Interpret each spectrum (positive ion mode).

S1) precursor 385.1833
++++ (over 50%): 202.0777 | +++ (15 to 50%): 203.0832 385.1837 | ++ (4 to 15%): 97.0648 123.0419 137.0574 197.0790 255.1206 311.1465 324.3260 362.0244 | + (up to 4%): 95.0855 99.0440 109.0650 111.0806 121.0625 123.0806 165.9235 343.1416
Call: Tentative composition C17H30NaO8+. RT 579 s.

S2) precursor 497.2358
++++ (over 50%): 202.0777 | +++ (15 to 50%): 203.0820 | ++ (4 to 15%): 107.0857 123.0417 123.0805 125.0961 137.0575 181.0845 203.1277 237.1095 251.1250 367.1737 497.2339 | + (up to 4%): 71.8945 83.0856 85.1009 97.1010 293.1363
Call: Fragments with one fitting formula: 125.0961 C8H13O+. No confident formula. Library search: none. RT 580 s.

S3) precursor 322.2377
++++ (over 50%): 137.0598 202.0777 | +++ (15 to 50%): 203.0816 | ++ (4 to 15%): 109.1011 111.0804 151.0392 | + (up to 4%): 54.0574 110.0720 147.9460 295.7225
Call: Tentative composition C19H32NO3+. Much of the strong signal is not assigned to this ion. RT 580 s.

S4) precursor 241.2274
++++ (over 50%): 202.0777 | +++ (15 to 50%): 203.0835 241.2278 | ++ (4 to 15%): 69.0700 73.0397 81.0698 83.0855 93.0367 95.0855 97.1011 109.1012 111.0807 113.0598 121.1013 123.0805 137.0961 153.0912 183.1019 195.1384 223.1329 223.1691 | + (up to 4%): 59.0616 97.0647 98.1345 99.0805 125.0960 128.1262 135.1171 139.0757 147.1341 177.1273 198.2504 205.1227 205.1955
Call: Tentative composition C14H29N2O+. Much of the strong signal is not assigned to this ion. RT 585 s.

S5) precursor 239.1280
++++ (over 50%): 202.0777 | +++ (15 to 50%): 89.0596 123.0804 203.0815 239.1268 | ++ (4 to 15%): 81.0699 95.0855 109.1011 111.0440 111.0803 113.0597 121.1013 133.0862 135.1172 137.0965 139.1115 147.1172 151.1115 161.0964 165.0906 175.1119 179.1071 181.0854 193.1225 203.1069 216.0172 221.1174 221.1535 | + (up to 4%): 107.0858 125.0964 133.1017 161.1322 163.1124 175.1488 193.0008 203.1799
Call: C13H19O4+; most likely C13H18O4 as [M+H]+. No structure assigned. Much of the strong signal is not assigned to this ion. RT 586 s.

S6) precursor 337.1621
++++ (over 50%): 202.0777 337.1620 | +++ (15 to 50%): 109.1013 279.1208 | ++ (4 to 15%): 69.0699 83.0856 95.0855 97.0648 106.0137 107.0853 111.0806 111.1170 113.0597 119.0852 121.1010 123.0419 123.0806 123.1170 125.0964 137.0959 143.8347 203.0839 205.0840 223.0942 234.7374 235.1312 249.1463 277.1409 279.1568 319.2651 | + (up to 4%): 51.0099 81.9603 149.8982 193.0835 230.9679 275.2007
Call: Tentative composition C16H26NaO6+. RT 592 s.

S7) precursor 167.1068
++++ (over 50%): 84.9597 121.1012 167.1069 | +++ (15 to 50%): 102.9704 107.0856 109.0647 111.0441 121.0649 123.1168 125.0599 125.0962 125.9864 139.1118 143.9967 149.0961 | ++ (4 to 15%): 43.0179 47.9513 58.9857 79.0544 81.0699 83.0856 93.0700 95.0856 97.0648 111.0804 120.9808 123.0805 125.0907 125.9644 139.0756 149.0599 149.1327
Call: Ion formula C10H15O2+; adduct and structure open. (p = 1.00). RT 598 s.
Peaks:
43.0179 C2H3O+
79.0544 C6H7+ (C4H8O2 lost)
81.0699 C6H9+ (C4H6O2 lost)
83.0856 C6H11+ (C4H4O2 lost)
93.0700 C7H9+ (C3H6O2 lost)
95.0856 C7H11+ (C3H4O2 lost)
97.0648 C6H9O+ (C4H6O lost)
107.0856 C8H11+ (C2H4O2 lost)
109.0647 C7H9O+ (C3H6O lost)
111.0441 C6H7O2+ (C4H8 lost)
111.0804 C7H11O+ (C3H4O lost)
121.0649 C8H9O+ (C2H6O lost)
121.1012 C9H13+ (CH2O2 lost)
123.1168 C9H15+ (CO2 lost)
125.0599 C7H9O2+ (C3H6 lost)
125.0962 C8H13O+ (C2H2O lost)
139.0756 C8H11O2+ (C2H4 lost)
139.1118 C9H15O+ (CO lost)
149.0961 C10H13O+ (H2O lost)
167.1069 precursor

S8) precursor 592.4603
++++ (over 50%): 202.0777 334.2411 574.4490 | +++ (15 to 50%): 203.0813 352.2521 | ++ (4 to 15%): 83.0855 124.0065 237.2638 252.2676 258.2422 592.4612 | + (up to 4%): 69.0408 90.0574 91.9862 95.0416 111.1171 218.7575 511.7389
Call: Ion formula C32H66NO6S+; adduct and structure open. Likely class: Fatty Acyls. (p = 0.99). RT 598 s.
Peaks:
83.0855 C6H11+
124.0065 C2H6NO3S+
252.2676 C17H34N+
258.2422 C15H32NO2+
334.2411 C17H36NO3S+
352.2521 C17H38NO4S+
574.4490 C32H64NO5S+ (H2O lost)
592.4612 precursor

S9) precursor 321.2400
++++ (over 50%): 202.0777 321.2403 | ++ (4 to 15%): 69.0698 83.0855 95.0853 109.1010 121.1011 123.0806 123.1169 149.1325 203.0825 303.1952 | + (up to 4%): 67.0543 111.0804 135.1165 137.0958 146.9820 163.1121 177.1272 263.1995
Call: Fragments with one fitting formula: 123.1169 C9H15+, 121.1011 C9H13+, 109.1010 C8H13+, 95.0853 C7H11+, 83.0855 C6H11+, 69.0698 C5H9+. No confident formula. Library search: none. RT 601 s.

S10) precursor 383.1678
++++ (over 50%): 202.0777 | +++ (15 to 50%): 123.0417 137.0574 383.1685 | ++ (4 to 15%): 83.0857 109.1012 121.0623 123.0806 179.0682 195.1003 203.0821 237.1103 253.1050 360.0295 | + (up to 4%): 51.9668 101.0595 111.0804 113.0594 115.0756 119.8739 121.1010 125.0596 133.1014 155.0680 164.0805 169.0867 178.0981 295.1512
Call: Fragments with one fitting formula: 109.1012 C8H13+. Candidate ion formulas, none certain: C17H28NaO8+ (81% of fragment height). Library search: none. RT 602 s.

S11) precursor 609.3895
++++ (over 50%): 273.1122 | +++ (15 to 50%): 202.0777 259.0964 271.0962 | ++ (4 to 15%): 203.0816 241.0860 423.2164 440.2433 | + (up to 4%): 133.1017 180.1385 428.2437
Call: [M+H]+ of C36H52N2O6; best candidate, uncertain: COc1cc(CNC(=O)CCCCC=CC(C)C)cc(-c2cc(CNC(=O)CCCCC=CC(C)C)cc(OC)c2O)c1O. (p = 0.52). RT 608 s.
Peaks:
241.0860 C15H13O3+
259.0964 C15H15O4+
271.0962 C16H15O4+
273.1122 C16H17O4+
423.2164 C26H31O5+
440.2433 C26H34NO5+
Chance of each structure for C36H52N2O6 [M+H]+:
COc1cc(CNC(=O)CCCCC=CC(C)C)cc(-c2cc(CNC(=O)CCCCC=CC(C)C)cc(OC)c2O)c1O (0.52)
COc1c(O)ccc(CNC(=O)CCCCC=CC(C)C)c1-c1c(CNC(=O)CCCCC=CC(C)C)ccc(O)c1OC (0.06)
COc1cc(CNC(=O)CCCCC=CC(C)C)cc(-c2c(CNC(=O)CCCCC=CC(C)C)ccc(O)c2OC)c1O (0.06)
COc1cc(CNC(=O)CCCCC=CC(C)C)ccc1Oc1cc(CNC(=O)CCCCC=CC(C)C)cc(OC)c1O (0.05)
something else (0.31)

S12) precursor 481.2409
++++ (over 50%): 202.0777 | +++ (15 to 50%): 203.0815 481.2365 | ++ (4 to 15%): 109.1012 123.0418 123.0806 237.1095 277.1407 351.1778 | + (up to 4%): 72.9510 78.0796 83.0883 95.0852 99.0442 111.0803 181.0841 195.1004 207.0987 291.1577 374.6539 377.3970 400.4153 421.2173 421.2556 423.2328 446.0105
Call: No confident formula. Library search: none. RT 608 s.

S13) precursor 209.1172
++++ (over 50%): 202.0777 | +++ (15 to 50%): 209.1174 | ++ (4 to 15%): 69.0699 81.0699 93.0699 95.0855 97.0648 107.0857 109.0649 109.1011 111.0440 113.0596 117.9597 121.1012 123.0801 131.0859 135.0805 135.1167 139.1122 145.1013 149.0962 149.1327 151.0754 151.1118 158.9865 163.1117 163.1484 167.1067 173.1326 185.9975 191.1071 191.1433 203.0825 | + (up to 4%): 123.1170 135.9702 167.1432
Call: Ion formula C12H17O3+; adduct and structure open. (p = 0.93). RT 611 s.
Peaks:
69.0699 C5H9+
81.0699 C6H9+
93.0699 C7H9+
95.0855 C7H11+
97.0648 C6H9O+
107.0857 C8H11+
109.0649 C7H9O+
109.1011 C8H13+
111.0440 C6H7O2+ (C6H10O lost)
113.0596 C6H9O2+ (C6H8O lost)
121.1012 C9H13+ (C3H4O3 lost)
131.0859 C10H11+ (C2H6O3 lost)
135.0805 C9H11O+ (C3H6O2 lost)
135.1167 C10H15+ (C2H2O3 lost)
139.1122 C9H15O+ (C3H2O2 lost)
145.1013 C11H13+ (CH2O2 + H2O lost)
149.0962 C10H13O+ (C2H4O2 lost)
151.0754 C9H11O2+ (C3H6O lost)
151.1118 C10H15O+ (C2H2O2 lost)
163.1117 C11H15O+ (CH2O2 lost)
167.1067 C10H15O2+ (C2H2O lost)
191.1071 C12H15O2+ (H2O lost)
209.1174 precursor

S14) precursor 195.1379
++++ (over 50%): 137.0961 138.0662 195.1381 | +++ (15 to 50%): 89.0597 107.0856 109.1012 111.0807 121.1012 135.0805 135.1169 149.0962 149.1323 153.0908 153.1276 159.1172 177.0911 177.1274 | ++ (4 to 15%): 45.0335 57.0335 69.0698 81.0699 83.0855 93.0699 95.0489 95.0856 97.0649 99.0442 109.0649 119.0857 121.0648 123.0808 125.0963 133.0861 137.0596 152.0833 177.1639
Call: C12H19O2+; most likely C12H18O2 as [M+H]+. No structure assigned. (p = 0.88). RT 617 s.
Peaks:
45.0335 C2H5O+
57.0335 C3H5O+
69.0698 C5H9+
81.0699 C6H9+
83.0855 C6H11+
93.0699 C7H9+
95.0489 C6H7O+
95.0856 C7H11+
97.0649 C6H9O+ (C6H10O lost)
99.0442 C5H7O2+ (C7H12 lost)
107.0856 C8H11+ (C4H8O2 lost)
109.0649 C7H9O+ (C5H10O lost)
109.1012 C8H13+ (C4H6O2 lost)
111.0807 C7H11O+ (C5H8O lost)
119.0857 C9H11+ (C3H8O2 lost)
121.0648 C8H9O+ (C4H10O lost)
121.1012 C9H13+ (C3H6O2 lost)
125.0963 C8H13O+ (C4H6O lost)
135.0805 C9H11O+ (C3H8O lost)
135.1169 C10H15+ (C2H4O2 lost)
137.0596 C8H9O2+ (C4H10 lost)
137.0961 C9H13O+ (C3H6O lost)
149.0962 C10H13O+ (C2H6O lost)
149.1323 C11H17+ (CH2O2 lost)
153.0908 C9H13O2+ (C3H6 lost)
153.1276 C10H17O+ (C2H2O lost)
159.1172 C12H15+ (2 H2O lost)
177.1274 C12H17O+ (H2O lost)
195.1381 precursor

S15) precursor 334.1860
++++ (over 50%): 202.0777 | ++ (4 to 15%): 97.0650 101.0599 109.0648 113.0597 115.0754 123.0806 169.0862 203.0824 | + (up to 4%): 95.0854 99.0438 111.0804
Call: Tentative composition C15H28NO7+. Another ion of the same compound would help confirm this. Much of the strong signal is not assigned to this ion. RT 618 s.

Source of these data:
Acquired on: Orbitrap Exploris 480
Study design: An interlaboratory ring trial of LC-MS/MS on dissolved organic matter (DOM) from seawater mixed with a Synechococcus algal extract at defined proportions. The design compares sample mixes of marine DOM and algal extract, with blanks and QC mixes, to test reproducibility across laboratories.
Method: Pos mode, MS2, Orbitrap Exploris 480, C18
Run type: blank
Data set: DOM Interlab Ring Trial LCMS - Lab 26
